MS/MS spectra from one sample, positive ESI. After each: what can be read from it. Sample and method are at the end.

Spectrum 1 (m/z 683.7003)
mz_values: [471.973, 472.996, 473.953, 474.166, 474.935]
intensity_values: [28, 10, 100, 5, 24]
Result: Reads as inorganic or metal-containing ion. (p = 0.65). Retention 95 s.

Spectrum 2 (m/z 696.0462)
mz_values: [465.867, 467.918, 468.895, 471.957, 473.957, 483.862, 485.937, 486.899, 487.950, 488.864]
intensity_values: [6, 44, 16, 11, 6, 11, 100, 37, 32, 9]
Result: Reads as inorganic or metal-containing ion. (p = 0.65). Retention 103 s.

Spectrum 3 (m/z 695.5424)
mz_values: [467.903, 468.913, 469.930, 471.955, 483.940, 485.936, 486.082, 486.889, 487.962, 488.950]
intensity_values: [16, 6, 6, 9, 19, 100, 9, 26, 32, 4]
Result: Reads as inorganic or metal-containing ion. (p = 0.65). Retention 110 s.

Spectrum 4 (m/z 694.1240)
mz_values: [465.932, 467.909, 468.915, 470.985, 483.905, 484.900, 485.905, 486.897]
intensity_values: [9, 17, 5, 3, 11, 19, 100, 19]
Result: Reads as inorganic or metal-containing ion. (p = 0.65). Retention 117 s.

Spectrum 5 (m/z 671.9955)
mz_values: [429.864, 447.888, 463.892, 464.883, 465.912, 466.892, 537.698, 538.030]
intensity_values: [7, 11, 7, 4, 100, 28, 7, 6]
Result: Reads as inorganic or metal-containing ion. (p = 0.65). Retention 161 s.

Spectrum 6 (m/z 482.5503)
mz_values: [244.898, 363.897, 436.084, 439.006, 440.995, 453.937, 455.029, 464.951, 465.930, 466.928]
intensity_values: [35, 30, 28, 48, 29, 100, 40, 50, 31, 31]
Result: Reads as inorganic or metal-containing ion. (p = 0.65). Retention 429 s.

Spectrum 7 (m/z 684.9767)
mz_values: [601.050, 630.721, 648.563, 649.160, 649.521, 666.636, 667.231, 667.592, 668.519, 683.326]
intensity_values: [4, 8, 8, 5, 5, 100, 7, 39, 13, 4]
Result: Reads as inorganic or metal-containing ion. This scan alone may not settle the call. (p = 0.75). Retention 737 s.

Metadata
Source: Fungi
Acquired on: amaZon X
Preparation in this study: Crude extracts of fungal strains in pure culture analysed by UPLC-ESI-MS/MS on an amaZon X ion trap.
Setting: root endosphere isolate
Method: UPLC-ESI-MS/MS, amaZon X
Material: crude extract of pure fungal culture
Dataset: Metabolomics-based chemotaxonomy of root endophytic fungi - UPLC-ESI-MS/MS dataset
